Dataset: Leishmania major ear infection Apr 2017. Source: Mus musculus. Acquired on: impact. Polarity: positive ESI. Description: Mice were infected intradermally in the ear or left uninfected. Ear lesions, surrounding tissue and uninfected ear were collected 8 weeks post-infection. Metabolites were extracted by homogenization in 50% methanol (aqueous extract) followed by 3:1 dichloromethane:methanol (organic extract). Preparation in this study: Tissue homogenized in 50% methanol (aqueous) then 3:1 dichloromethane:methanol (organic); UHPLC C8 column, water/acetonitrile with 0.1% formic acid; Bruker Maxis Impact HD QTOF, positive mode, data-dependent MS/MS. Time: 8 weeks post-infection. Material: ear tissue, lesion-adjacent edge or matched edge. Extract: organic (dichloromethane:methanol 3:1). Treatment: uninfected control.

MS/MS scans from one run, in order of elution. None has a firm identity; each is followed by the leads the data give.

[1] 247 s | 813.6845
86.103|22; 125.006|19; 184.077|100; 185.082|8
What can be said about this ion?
Likely the lipid SM 42:2;O2 (C47H93N2O6P, [M+H]+). This scan alone may not settle the call. Confidence 0.79.
Assigned peaks: 184.077 = C12H10NO+

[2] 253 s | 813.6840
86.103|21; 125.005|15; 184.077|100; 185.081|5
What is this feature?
Likely the lipid SM 42:2;O2 (C47H93N2O6P, [M+H]+). This scan alone may not settle the call. Confidence 0.82.
Assigned peaks: 184.077 = C12H10NO+

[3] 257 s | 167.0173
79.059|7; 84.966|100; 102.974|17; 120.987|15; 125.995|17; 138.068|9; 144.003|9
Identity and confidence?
Reads as inorganic or metal-containing ion. Confidence 0.80.

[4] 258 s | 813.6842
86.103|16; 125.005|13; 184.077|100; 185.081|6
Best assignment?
Likely formula C47H93N2O6P ([M+H]+, ion C47H94N2O6P+). Likely class: Sphingolipids. Confidence 0.89.
Assigned peaks: 184.077 = C12H10NO+

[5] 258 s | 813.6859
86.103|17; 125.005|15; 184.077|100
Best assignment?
Likely formula C47H93N2O6P ([M+H]+, ion C47H94N2O6P+). Likely class: Sphingolipids. Confidence 0.93.
Assigned peaks: 184.077 = C12H10NO+

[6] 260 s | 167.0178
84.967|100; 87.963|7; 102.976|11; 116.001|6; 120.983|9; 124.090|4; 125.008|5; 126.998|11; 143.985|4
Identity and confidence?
Reads as inorganic or metal-containing ion. Confidence 0.80.

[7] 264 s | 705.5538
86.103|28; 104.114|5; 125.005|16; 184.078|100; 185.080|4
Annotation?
Ranked ion formulas (unconfirmed): C38H78N2O7P+ 0.09.

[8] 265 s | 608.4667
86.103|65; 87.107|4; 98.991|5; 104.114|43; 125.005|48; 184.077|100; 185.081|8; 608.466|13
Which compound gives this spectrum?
Likely the lipid PC O-24:0 (C32H66NO7P, [M+H]+). Much of the strong signal is not assigned to this ion.

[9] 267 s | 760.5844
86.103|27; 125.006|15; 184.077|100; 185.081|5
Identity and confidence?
Likely formula C42H82NO8P ([M+H]+, ion C42H83NO8P+). Likely class: Glycerophospholipids. This scan alone may not settle the call. Confidence 0.89.
Assigned peaks: 184.077 = C12H10NO+

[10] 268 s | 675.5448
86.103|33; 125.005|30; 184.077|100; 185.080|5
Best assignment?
Likely the lipid SM 32:1;O2 (C37H75N2O6P, [M+H]+). This scan alone may not settle the call. Confidence 0.80.
Assigned peaks: 184.077 = C12H10NO+

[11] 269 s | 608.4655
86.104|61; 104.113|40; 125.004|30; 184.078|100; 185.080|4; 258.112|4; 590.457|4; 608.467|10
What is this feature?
Likely formula C32H66NO7P ([M+H]+, ion C32H67NO7P+). Likely class: Glycerophospholipids. Confidence 0.96.
Assigned peaks: 608.467 = precursor; 590.457 = C32H65NO6P+ (H2O lost); 184.078 = C12H10NO+

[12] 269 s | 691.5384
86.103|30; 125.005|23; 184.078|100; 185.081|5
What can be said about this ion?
Ion formula probably C37H76N2O7P+. Confidence 0.62.
Assigned peaks: 184.078 = C12H10NO+

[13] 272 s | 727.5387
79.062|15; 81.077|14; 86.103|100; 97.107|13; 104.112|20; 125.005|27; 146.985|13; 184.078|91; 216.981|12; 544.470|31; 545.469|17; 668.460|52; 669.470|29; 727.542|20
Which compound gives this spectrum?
Ion formula probably C38H77N2NaO7P+. Confidence 0.53.
Assigned peaks: 727.542 = precursor; 668.460 = C35H68NNaO7P+ (C3H9N lost); 184.078 = C12H10NO+; 146.985 = C4H4O4P+

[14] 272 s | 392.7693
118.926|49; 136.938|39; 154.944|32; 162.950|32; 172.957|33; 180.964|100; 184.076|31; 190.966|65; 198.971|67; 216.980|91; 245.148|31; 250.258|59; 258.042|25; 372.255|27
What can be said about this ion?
Reads as inorganic or metal-containing ion. This scan alone may not settle the call. Confidence 0.78.

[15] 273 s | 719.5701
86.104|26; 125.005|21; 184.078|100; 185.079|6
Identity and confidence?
Ion formula probably C39H80N2O7P+. This scan alone may not settle the call. Confidence 0.78.
Assigned peaks: 184.078 = C12H10NO+
